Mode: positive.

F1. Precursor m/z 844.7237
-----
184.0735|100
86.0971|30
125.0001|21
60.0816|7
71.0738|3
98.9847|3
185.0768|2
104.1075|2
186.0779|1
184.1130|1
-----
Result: Tentative composition C48H99N3O6P+. This ion alone may not settle the call. The spectrum may be mixed. It comes off at 449 s. CE 40.
Annotated peaks: 125.0001 C2H6O4P+ | 86.0971 C5H12N+ | 60.0816 C3H10N+

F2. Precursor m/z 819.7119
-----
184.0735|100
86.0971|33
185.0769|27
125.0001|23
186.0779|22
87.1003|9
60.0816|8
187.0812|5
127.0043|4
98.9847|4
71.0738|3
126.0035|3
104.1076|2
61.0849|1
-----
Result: By mass alone: 86.0971 C5H12N+, 60.0816 C3H10N+. No confident formula. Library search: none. The spectrum may be mixed. It comes off at 453 s. CE 40.

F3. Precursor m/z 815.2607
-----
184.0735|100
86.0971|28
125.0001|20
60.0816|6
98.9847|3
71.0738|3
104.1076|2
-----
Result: By mass alone: 86.0971 C5H12N+, 60.0816 C3H10N+. No confident formula. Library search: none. The spectrum may be mixed. It comes off at 454 s. CE 40.

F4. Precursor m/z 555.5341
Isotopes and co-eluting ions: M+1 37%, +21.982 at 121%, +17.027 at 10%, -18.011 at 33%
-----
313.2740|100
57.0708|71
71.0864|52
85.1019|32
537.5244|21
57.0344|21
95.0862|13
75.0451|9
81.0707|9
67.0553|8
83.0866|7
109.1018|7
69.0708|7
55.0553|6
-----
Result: The ion is C35H71O4+. Class: Glycerolipids. It comes off at 455 s. CE 40.
Annotated peaks: 109.1018 C8H13+ | 95.0862 C7H11+ | 85.1019 C6H13+ | 83.0866 C6H11+ | 81.0707 C6H9+ | 75.0451 C3H7O2+ | 71.0864 C5H11+ | 69.0708 C5H9+ | 67.0553 C5H7+ | 57.0708 C4H9+ | 57.0344 C3H5O+ | 55.0553 C4H7+

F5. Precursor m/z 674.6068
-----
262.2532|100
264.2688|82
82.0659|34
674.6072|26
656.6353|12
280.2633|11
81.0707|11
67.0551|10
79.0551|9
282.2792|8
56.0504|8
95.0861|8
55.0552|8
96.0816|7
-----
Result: By mass alone: 96.0816 C6H10N+, 95.0861 C7H11+, 82.0659 C5H8N+, 81.0707 C6H9+, 79.0551 C6H7+, 67.0551 C5H7+. No confident formula. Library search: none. The spectrum may be mixed. It comes off at 471 s. CE 40.

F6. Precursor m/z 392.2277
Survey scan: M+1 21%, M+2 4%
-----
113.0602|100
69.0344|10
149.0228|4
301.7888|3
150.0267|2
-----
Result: [M+NH4]+ of C18H30O8; a weak lead is C=C(C)C(=O)OCCOCCOCCOCCOCCOC(=O)C(=C)C or something close to it. It comes off at 505 s. CE 40.
Ranked candidates for C18H30O8 [M+NH4]+: C=C(C)C(=O)OCCOCCOCCOCCOCCOC(=O)C(=C)C (37%) | something else (63%)
Annotated peaks: 113.0602 C6H9O2+ | 69.0344 C4H5O+

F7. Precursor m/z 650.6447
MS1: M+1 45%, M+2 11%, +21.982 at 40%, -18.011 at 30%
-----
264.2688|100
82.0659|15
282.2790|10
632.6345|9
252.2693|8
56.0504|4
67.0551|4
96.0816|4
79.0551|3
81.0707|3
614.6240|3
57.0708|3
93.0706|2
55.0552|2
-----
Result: The ion is C42H84NO3+. It comes off at 509 s. CE 40.

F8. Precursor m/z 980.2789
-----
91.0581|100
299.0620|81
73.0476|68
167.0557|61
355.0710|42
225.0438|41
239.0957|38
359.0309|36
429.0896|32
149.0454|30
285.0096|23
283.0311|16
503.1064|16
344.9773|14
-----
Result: Likely siloxane background ion. It comes off at 511 s. CE 40.

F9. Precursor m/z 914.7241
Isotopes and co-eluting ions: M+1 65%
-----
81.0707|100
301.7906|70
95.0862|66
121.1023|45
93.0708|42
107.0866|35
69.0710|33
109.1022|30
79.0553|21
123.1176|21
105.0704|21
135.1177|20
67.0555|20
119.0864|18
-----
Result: Tentative composition C59H96NO6+. It comes off at 518 s. CE 40.
Annotated peaks: 135.1177 C10H15+ | 123.1176 C9H15+ | 121.1023 C9H13+ | 119.0864 C9H11+ | 109.1022 C8H13+ | 107.0866 C8H11+ | 105.0704 C8H9+ | 95.0862 C7H11+ | 93.0708 C7H9+ | 81.0707 C6H9+ | 79.0553 C6H7+ | 69.0710 C5H9+ | 67.0555 C5H7+

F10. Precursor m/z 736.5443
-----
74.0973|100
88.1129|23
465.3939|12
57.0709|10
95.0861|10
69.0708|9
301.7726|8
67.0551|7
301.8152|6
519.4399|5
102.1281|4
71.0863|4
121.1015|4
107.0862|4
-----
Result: Tentative composition C51H71NNaO+. A better scan would help confirm this. The spectrum may be mixed. It comes off at 520 s. CE 40.
Annotated peaks: 121.1015 C9H13+ | 107.0862 C8H11+ | 102.1281 C6H16N+ | 95.0861 C7H11+ | 88.1129 C5H14N+ | 74.0973 C4H12N+ | 71.0863 C5H11+ | 69.0708 C5H9+ | 67.0551 C5H7+ | 57.0709 C4H9+

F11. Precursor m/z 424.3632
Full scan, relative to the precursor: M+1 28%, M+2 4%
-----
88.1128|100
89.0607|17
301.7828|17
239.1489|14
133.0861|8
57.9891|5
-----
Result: Tentative composition C22H50NO6+. Class: Organooxygen compounds. It comes off at 534 s. CE 40.

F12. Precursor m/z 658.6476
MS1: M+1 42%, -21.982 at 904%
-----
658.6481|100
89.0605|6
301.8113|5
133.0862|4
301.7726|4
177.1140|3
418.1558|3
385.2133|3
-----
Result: The ion is C42H85NNaO2+. This ion alone may not settle the call. It comes off at 538 s. CE 40.

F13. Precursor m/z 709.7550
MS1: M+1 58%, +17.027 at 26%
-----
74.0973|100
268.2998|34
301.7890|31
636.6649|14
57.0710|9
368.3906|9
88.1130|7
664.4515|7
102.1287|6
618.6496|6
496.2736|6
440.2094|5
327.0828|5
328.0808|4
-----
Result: By mass alone: 102.1287 C6H16N+, 88.1130 C5H14N+, 74.0973 C4H12N+. No confident formula. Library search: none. It comes off at 541 s. CE 40.

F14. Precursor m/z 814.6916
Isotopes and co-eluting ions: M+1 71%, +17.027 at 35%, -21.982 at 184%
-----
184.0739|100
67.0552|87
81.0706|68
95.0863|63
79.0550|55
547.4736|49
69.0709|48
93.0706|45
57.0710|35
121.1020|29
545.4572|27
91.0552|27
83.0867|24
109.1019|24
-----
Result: By mass alone: 121.1020 C9H13+, 109.1019 C8H13+, 95.0863 C7H11+, 93.0706 C7H9+, 91.0552 C7H7+, 81.0706 C6H9+, 79.0550 C6H7+. Commonly read as 91.0552 (benzyl or tropylium), though other structures fit. No confident formula. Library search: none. It comes off at 550 s. CE 40.

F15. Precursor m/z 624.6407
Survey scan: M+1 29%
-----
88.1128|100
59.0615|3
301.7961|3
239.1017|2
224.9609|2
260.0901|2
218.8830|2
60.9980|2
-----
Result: By mass alone: 88.1128 C5H14N+. Candidate ion formulas, none certain: C39H82N3O2+ (score 0.13, explains 49%). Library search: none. It comes off at 564 s. CE 40.

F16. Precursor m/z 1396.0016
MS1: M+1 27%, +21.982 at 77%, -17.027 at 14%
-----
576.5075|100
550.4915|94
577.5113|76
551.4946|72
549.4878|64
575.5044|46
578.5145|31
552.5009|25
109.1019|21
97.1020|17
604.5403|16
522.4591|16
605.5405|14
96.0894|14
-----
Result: By mass alone: 109.1019 C8H13+, 97.1020 C7H13+. No confident formula. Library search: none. It comes off at 572 s. CE 40.

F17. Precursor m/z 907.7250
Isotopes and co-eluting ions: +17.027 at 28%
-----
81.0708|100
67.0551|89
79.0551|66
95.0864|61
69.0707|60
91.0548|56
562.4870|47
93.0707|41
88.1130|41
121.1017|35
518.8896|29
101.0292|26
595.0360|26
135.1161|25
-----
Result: By mass alone: 121.1017 C9H13+, 95.0864 C7H11+, 93.0707 C7H9+, 91.0548 C7H7+, 88.1130 C5H14N+, 81.0708 C6H9+, 79.0551 C6H7+, 69.0707 C5H9+, 67.0551 C5H7+. Commonly read as 91.0548 (benzyl or tropylium), though other structures fit. No confident formula. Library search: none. It comes off at 574 s. CE 40.

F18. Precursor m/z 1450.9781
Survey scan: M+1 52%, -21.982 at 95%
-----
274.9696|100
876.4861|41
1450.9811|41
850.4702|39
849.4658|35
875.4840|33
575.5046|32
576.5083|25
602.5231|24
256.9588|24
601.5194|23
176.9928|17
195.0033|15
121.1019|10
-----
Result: By mass alone: 121.1019 C9H13+. No confident formula. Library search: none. It comes off at 578 s. CE 40.

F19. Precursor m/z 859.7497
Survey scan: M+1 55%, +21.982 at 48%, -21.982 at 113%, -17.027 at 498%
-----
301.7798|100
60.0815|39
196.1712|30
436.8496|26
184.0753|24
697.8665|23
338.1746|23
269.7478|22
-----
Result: The ion is C53H99N2O6+. This ion alone may not settle the call. Much of the strong signal is not assigned to this ion. It comes off at 579 s. CE 40.

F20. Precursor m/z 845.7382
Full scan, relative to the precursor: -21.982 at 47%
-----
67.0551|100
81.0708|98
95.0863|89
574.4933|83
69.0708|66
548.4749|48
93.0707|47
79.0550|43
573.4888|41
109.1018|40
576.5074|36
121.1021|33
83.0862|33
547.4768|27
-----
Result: By mass alone: 121.1021 C9H13+, 109.1018 C8H13+, 95.0863 C7H11+, 93.0707 C7H9+, 83.0862 C6H11+, 81.0708 C6H9+, 79.0550 C6H7+, 69.0708 C5H9+, 67.0551 C5H7+. No confident formula. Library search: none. It comes off at 579 s. CE 40.

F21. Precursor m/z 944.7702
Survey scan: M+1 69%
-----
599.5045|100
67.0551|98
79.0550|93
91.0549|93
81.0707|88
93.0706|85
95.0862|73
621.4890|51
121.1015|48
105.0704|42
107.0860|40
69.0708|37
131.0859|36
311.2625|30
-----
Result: The ion is C61H102NO6+. Class: Glycerolipids. It comes off at 584 s. CE 40.
Annotated peaks: 311.2625 C22H33N+• | 131.0859 C10H11+ | 121.1015 C9H13+ | 107.0860 C8H11+ | 105.0704 C8H9+ | 95.0862 C7H11+ | 93.0706 C7H9+ | 91.0549 C7H7+ | 81.0707 C6H9+ | 79.0550 C6H7+ | 69.0708 C5H9+ | 67.0551 C5H7+

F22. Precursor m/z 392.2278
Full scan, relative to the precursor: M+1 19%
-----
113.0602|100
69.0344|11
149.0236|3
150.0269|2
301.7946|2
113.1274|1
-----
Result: Tentatively C=C(C)C(=O)OCCOCCOCCOCCOCCOC(=O)C(=C)C (C18H30O8, [M+NH4]+). It comes off at 587 s. CE 40.
Ranked candidates for C18H30O8 [M+NH4]+: C=C(C)C(=O)OCCOCCOCCOCCOCCOC(=O)C(=C)C (67%) | something else (33%)
Annotated peaks: 113.0602 C6H9O2+ | 69.0344 C4H5O+

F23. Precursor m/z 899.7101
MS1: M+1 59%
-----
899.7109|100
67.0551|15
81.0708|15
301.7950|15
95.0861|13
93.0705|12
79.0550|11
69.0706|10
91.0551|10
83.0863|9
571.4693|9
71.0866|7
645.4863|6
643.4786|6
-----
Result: Tentative composition C57H96NaO6+. It comes off at 594 s. CE 40.
Annotated peaks: 899.7109 C57H96NaO6+ (precursor) | 95.0861 C7H11+ | 93.0705 C7H9+ | 91.0551 C7H7+ | 83.0863 C6H11+ | 81.0708 C6H9+ | 79.0550 C6H7+ | 71.0866 C5H11+ | 69.0706 C5H9+ | 67.0551 C5H7+

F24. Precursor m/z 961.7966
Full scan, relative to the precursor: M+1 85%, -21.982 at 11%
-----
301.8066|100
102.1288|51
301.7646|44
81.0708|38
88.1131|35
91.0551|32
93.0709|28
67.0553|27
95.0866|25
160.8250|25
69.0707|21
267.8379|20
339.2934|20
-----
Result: By mass alone: 102.1288 C6H16N+, 95.0866 C7H11+, 93.0709 C7H9+, 91.0551 C7H7+, 88.1131 C5H14N+, 81.0708 C6H9+, 69.0707 C5H9+. Commonly read as 91.0551 (benzyl or tropylium), though other structures fit. No confident formula. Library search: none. It comes off at 598 s. CE 40.

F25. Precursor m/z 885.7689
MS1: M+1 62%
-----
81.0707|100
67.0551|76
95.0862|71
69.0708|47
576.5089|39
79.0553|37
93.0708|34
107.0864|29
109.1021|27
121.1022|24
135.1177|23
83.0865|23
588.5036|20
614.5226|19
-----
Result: By mass alone: 135.1177 C10H15+, 121.1022 C9H13+, 109.1021 C8H13+, 107.0864 C8H11+, 95.0862 C7H11+, 93.0708 C7H9+, 83.0865 C6H11+, 81.0707 C6H9+, 69.0708 C5H9+, 67.0551 C5H7+. No confident formula. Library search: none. It comes off at 600 s. CE 40.

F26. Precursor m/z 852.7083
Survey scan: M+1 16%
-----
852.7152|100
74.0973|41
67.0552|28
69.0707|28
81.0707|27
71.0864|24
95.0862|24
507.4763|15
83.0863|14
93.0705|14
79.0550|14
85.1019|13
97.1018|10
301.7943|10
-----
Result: Tentative composition C54H94NO6+. It comes off at 609 s. CE 40.
Annotated peaks: 852.7152 C54H94NO6+ (precursor) | 97.1018 C7H13+ | 95.0862 C7H11+ | 93.0705 C7H9+ | 85.1019 C6H13+ | 83.0863 C6H11+ | 81.0707 C6H9+ | 79.0550 C6H7+ | 71.0864 C5H11+ | 69.0707 C5H9+ | 67.0552 C5H7+

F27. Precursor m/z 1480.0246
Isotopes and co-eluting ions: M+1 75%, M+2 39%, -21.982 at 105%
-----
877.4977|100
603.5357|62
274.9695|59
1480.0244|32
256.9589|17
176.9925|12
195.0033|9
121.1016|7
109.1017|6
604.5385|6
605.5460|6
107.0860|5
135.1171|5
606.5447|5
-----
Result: The ion is C81H150NaO17P2+. This ion alone may not settle the call. Much of the strong signal is not assigned to this ion. It comes off at 623 s. CE 40.

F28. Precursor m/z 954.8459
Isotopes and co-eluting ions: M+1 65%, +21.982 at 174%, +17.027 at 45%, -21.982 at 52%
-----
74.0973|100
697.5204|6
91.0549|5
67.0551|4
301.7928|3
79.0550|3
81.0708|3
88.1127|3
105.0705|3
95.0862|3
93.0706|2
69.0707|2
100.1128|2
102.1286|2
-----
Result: Tentative composition C59H113NNaO6+. This ion alone may not settle the call. It comes off at 625 s. CE 40.
Annotated peaks: 91.0549 C7H7+ | 74.0973 C4H12N+ | 67.0551 C5H7+

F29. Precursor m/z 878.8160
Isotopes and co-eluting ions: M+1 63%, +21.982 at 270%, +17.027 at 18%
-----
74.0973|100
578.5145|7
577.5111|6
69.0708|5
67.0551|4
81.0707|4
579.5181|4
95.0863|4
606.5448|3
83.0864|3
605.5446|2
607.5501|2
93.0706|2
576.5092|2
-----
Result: Tentative composition C55H108NO6+. It comes off at 631 s. CE 40.
Annotated peaks: 69.0708 C5H9+ | 67.0551 C5H7+

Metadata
Source: Homo sapiens
Acquired on: Thermo Q Exactive HF hybrid Orbitrap
Study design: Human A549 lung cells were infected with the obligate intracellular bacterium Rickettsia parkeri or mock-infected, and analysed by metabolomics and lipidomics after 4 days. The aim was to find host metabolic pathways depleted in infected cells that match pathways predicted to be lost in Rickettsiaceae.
Material: A549 cells
Time: 4 days
Strain: A549
Treatment: mock infection (DMEM only)
Dataset: Evolutionary genomics identifies host-directed therapeutics to treat intracellular bacterial infections
